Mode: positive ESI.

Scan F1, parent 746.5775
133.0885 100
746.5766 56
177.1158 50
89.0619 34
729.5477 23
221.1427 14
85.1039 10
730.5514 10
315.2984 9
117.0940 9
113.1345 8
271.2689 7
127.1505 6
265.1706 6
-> Losses from the precursor: NH3 to 729.5477. Small ions: 127.1505 C9H19+, 113.1345 C8H17+, 89.0619 C4H9O2+. Formula: undetermined. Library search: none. Retention time: 7.3 min.

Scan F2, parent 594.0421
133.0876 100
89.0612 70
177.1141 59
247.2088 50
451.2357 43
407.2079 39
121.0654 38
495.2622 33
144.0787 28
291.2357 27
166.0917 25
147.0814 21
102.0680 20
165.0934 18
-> Small ions: 89.0612 C4H9O2+. Formula: undetermined. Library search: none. Retention time: 6.9 min.

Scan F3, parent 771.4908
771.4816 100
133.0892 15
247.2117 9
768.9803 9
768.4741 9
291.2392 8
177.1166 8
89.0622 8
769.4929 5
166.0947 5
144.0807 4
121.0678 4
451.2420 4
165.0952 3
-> Formula: undetermined. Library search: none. Retention time: 6.9 min.

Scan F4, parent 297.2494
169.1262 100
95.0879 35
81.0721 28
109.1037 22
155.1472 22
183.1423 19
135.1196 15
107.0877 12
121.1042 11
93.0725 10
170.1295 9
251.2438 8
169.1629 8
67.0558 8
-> Small ions: 95.0879 C7H11+, 81.0721 C6H9+, 67.0558 C5H7+. Formula: undetermined. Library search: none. Retention time: 7.1 min.

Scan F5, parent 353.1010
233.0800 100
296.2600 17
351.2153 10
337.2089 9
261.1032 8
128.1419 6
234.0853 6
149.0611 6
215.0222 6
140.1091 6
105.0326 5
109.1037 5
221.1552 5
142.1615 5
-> C18H18NaO6+; most likely C18H18O6 as [M+Na]+. No structure assigned. A better scan would help confirm this. Retention time: 6.2 min.
Possible structures for C18H18O6 [M+Na]+ (probability): O=C(OCCOCCOC(=O)c1ccccc1O)c1ccccc1 (in silico) 0.18 | not listed 0.82
Peak assignments: m/z 149.0611 C9H9O2+

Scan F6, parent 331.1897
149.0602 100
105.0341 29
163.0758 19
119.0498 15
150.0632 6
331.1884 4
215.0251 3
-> [M+Na]+ of C18H28O4; best candidate, uncertain: 2-(2-heptoxyethoxy)ethyl benzoate, CCCCCCCOCCOCCOC(=O)c1ccccc1. Retention time: 6.4 min.
Possible structures for C18H28O4 [M+Na]+ (probability): 2-(2-heptoxyethoxy)ethyl benzoate, CCCCCCCOCCOCCOC(=O)c1ccccc1 0.58 | not listed 0.42
Peak assignments: m/z 105.0341 C7H5O+ | m/z 119.0498 C8H7O+ | m/z 149.0602 C9H9O2+ | m/z 163.0758 C10H11O2+ | m/z 331.1884 C18H28NaO4+ precursor

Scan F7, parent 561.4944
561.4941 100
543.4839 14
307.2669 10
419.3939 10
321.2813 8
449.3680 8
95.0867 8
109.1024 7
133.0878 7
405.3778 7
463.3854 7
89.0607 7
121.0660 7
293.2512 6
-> Best ion formula, uncertain: C36H65O4+. A better scan would help confirm this. Retention time: 6.9 min.
Peak assignments: m/z 95.0867 C7H11+ | m/z 109.1024 C8H13+ | m/z 121.0660 C8H9O+ | m/z 293.2512 C19H33O2+ | m/z 307.2669 C20H35O2+ | m/z 321.2813 C21H37O2+ | m/z 405.3778 C27H49O2+ | m/z 419.3939 C28H51O2+ | m/z 449.3680 C28H49O4+ | m/z 463.3854 C29H51O4+ (C7H14 lost) | m/z 543.4839 C36H63O3+ (H2O lost) | m/z 561.4941 C36H65O4+ precursor

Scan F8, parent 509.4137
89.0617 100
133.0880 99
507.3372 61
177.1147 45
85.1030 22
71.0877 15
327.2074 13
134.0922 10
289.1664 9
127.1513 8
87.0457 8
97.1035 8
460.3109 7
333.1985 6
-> Small ions: 97.1035 C7H13+, 89.0617 C4H9O2+, 87.0457 C4H7O2+, 85.1030 C6H13+, 71.0877 C5H11+. Formula: undetermined. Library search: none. Retention time: 7.3 min.

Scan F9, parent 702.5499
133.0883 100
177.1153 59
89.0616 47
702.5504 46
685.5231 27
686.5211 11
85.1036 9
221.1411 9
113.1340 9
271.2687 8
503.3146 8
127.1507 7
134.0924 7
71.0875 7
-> Losses from the precursor: NH3 to 685.5231. Small ions: 113.1340 C8H17+, 89.0616 C4H9O2+, 71.0875 C5H11+. Formula: undetermined. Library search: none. Retention time: 7.3 min.

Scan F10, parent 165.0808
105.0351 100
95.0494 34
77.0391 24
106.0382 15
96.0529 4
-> Best ion formula, uncertain: C10H11O2+. What was isolated is the M+2 isotope of that ion. Retention time: 6.8 min.

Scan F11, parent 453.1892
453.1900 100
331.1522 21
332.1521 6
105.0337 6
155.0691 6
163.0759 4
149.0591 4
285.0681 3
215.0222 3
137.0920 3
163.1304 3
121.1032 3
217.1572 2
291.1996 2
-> Best ion formula, uncertain: C24H30NaO7+. Retention time: 6.7 min.
Possible structures for C24H30O7 [M+Na]+ (probability): CC(COCCOCCOCC(C)OC(=O)c1ccccc1)OC(=O)c1ccccc1 0.26 | O=C(OCCCOCCOCCOCCCOC(=O)c1ccccc1)c1ccccc1 (in silico) 0.03 | not listed 0.71
Peak assignments: m/z 105.0337 C7H5O+ | m/z 121.1032 C9H13+ | m/z 155.0691 C6H12NaO3+ | m/z 163.0759 C10H11O2+ | m/z 215.0222 C8H7O7+ | m/z 291.1996 C18H27O3+ | m/z 453.1900 C24H30NaO7+ precursor

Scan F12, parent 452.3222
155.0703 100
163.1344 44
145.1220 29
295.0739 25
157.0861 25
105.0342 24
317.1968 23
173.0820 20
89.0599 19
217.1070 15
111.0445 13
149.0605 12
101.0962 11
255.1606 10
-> [M+NH4]+ of C22H42O8; best candidate, uncertain: Bis[2-(2-butoxyethoxy)ethyl] hexandioate, CCCCOCCOCCOC(=O)CCCCC(=O)OCCOCCOCCCC. Retention time: 6.7 min.
Possible structures for C22H42O8 [M+NH4]+ (probability): Bis[2-(2-butoxyethoxy)ethyl] hexandioate, CCCCOCCOCCOC(=O)CCCCC(=O)OCCOCCOCCCC 0.66 | bis[2-[2-(2-methylpropoxy)ethoxy]ethyl] hexanedioate, CC(C)COCCOCCOC(=O)CCCCC(=O)OCCOCCOCC(C)C 0.05 | not listed 0.29
Peak assignments: m/z 89.0599 C4H9O2+ | m/z 101.0962 C6H13O+ | m/z 105.0342 C7H5O+ | m/z 111.0445 C6H7O2+ | m/z 145.1220 C8H17O2+ | m/z 149.0605 C9H9O2+ | m/z 155.0703 C8H11O3+ | m/z 157.0861 C8H13O3+ | m/z 163.1344 C8H19O3+ | m/z 173.0820 C8H13O4+ | m/z 217.1070 C10H17O5+

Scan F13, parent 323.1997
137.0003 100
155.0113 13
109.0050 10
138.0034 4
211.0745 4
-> Likely butyl 3-dibutoxyphosphorylpropanoate, CCCCOC(=O)CCP(=O)(OCCCC)OCCCC (C15H31O5P, [M+H]+). Likely class: Organic phosphonic acids and derivatives. Retention time: 6.5 min.
Possible structures for C15H31O5P [M+H]+ (probability): butyl 3-dibutoxyphosphorylpropanoate, CCCCOC(=O)CCP(=O)(OCCCC)OCCCC 0.72 | not listed 0.28
Peak assignments: m/z 109.0050 C2H6O3P+ | m/z 137.0003 C3H6O4P+ | m/z 155.0113 C3H8O5P+

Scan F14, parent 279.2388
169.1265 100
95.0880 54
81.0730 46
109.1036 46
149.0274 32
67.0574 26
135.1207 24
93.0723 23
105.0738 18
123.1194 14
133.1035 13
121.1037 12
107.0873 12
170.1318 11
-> Formula: undetermined. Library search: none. Retention time: 7.0 min.

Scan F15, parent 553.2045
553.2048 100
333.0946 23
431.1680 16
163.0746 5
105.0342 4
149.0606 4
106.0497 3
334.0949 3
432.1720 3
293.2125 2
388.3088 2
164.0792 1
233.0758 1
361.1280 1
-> C28H34NaO10+; most likely C28H34O10 as [M+Na]+. No structure assigned. Retention time: 6.8 min.
Possible structures for C28H34O10 [M+Na]+ (probability): bis[2-(2-benzoyloxyethoxy)ethyl] hexanedioate, O=C(CCCCC(=O)OCCOCCOC(=O)c1ccccc1)OCCOCCOC(=O)c1ccccc1 0.07 | O=C(CCC(=O)OCCOCCOC(=O)c1ccccc1)OCCCOCCCOC(=O)c1ccccc1 (in silico) 0.04 | not listed 0.89
Peak assignments: m/z 105.0342 C7H5O+ | m/z 149.0606 C9H9O2+ | m/z 553.2048 C28H34NaO10+ precursor

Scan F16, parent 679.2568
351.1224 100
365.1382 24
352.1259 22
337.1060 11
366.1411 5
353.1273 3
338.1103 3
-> Best ion formula, uncertain: C38H40NaO10+. Retention time: 6.4 min.

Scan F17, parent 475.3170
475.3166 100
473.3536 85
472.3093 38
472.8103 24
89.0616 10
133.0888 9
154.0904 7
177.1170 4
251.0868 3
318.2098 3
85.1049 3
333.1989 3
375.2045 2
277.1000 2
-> Best ion formula, uncertain: C27H43N2O5+. The call may need more than this one scan. Some main peaks are unassigned, so the spectrum may be mixed. Retention time: 7.3 min.

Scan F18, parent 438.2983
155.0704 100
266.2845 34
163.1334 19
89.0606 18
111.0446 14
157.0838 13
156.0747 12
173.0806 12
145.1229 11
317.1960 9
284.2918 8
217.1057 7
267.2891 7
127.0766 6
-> Tentatively the lipid LPE O-16:1 (C21H44NO6P, [M+H]+). Retention time: 6.7 min.
Peak assignments: m/z 111.0446 C6H7O2+ | m/z 127.0766 C7H11O2+ | m/z 145.1229 C8H17O2+ | m/z 155.0704 C8H11O3+ | m/z 163.1334 C8H19O3+ | m/z 266.2845 C18H36N+

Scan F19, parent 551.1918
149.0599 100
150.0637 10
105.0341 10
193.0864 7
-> Composition C30H31O10+; not identified further. A better scan would help confirm this. Retention time: 6.7 min.
Peak assignments: m/z 105.0341 C7H5O+ | m/z 149.0599 C9H9O2+ | m/z 193.0864 C11H13O3+

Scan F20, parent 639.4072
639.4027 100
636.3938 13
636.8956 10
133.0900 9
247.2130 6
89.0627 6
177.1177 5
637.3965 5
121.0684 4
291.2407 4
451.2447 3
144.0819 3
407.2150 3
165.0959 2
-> Best ion formula, uncertain: C33H60NaO10+. A better scan would help confirm this. Retention time: 7.0 min.

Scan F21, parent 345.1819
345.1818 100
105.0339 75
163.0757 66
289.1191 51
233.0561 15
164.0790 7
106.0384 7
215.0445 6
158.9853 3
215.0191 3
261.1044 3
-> C15H31NaO5P+; most likely C15H31O5P as [M+Na]+. No structure assigned. Likely class: Organic phosphonic acids and derivatives. A better scan would help confirm this. Retention time: 6.5 min.
Possible structures for C15H31O5P [M+Na]+ (probability): butyl 3-dibutoxyphosphorylpropanoate, CCCCOC(=O)CCP(=O)(OCCCC)OCCCC 0.33 | butyl 2-dibutoxyphosphorylpropanoate, CCCCOC(=O)C(C)P(=O)(OCCCC)OCCCC 0.05 | not listed 0.62
Peak assignments: m/z 105.0339 C7H5O+ | m/z 215.0445 C7H13NaO4P+ | m/z 233.0561 C7H15NaO5P+ | m/z 289.1191 C11H23NaO5P+ (C4H8 lost) | m/z 345.1818 C15H31NaO5P+ precursor

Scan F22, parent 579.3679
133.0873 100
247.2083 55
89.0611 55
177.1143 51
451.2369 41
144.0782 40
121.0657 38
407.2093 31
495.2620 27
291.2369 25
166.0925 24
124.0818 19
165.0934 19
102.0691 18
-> Small ions: 89.0611 C4H9O2+. Formula: undetermined. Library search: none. Retention time: 6.9 min.

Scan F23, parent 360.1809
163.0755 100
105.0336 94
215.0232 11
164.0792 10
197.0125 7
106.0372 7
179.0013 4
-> [M+NH4]+ of C20H22O5; best candidate, uncertain: Di(propylene glycol) dibenzoate, CC(COCC(C)OC(=O)c1ccccc1)OC(=O)c1ccccc1. Likely class: Benzene and substituted derivatives. Retention time: 6.8 min.
Possible structures for C20H22O5 [M+NH4]+ (probability): Di(propylene glycol) dibenzoate, CC(COCC(C)OC(=O)c1ccccc1)OC(=O)c1ccccc1 0.62 | 2-(2-benzoyloxypropoxy)propyl benzoate, CC(COC(=O)c1ccccc1)OCC(C)OC(=O)c1ccccc1 0.14 | 2-(1-benzoyloxypropan-2-yloxy)propyl benzoate, CC(COC(=O)c1ccccc1)OC(C)COC(=O)c1ccccc1 0.06 | 3-(3-benzoyloxypropoxy)propyl benzoate, O=C(OCCCOCCCOC(=O)c1ccccc1)c1ccccc1 0.04 | not listed 0.14
Peak assignments: m/z 105.0336 C7H5O+ | m/z 163.0755 C10H11O2+

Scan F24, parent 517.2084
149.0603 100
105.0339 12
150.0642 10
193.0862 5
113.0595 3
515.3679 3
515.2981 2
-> Best ion formula, uncertain: C27H33O10+. Likely class: Benzene and substituted derivatives. Retention time: 6.5 min.
Peak assignments: m/z 105.0339 C7H5O+ | m/z 149.0603 C9H9O2+ | m/z 193.0862 C11H13O3+

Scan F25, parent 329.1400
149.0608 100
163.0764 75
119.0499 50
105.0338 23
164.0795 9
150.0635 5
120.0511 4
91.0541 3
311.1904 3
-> [M+H]+ of C19H20O5; best candidate, uncertain: 2-(2-benzoyloxyethoxy)ethyl 4-methylbenzoate, Cc1ccc(C(=O)OCCOCCOC(=O)c2ccccc2)cc1. Likely class: Benzene and substituted derivatives. Retention time: 6.4 min.
Possible structures for C19H20O5 [M+H]+ (probability): 2-(2-benzoyloxyethoxy)ethyl 4-methylbenzoate, Cc1ccc(C(=O)OCCOCCOC(=O)c2ccccc2)cc1 0.62 | not listed 0.38
Peak assignments: m/z 105.0338 C7H5O+ | m/z 119.0499 C8H7O+ | m/z 149.0608 C9H9O2+ | m/z 163.0764 C10H11O2+

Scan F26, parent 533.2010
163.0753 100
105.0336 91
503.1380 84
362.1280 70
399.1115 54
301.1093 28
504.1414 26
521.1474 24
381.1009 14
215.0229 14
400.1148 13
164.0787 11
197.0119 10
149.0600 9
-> Best ion formula, uncertain: C26H26FN8O4+. The call may need more than this one scan. Retention time: 6.8 min.
Possible structures for C26H25FN8O4 [M+H]+ (probability): C#CCN(Cc1cc2c(=O)[nH]c(C)nc2cc1C)c1ccc(C(=O)NC(CCc2nn[nH]n2)C(=O)O)c(F)c1 0.43 | not listed 0.57

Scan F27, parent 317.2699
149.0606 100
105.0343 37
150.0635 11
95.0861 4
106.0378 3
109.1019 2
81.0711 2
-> C18H37O4+; most likely C18H36O4 as [M+H]+. No structure assigned. Retention time: 6.3 min.

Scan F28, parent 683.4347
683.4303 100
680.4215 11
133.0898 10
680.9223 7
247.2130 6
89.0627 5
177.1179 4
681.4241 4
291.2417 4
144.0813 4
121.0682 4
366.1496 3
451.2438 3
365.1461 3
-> Best ion formula, uncertain: C35H64NaO11+. A better scan would help confirm this. Retention time: 7.0 min.

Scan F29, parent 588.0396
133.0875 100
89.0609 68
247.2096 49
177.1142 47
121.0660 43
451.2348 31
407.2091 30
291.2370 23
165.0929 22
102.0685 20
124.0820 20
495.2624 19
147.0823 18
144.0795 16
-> Small ions: 89.0609 C4H9O2+. Formula: undetermined. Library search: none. Retention time: 6.9 min.

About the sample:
Sample origin: Homo sapiens
Mass spectrometer: maXis
Preparation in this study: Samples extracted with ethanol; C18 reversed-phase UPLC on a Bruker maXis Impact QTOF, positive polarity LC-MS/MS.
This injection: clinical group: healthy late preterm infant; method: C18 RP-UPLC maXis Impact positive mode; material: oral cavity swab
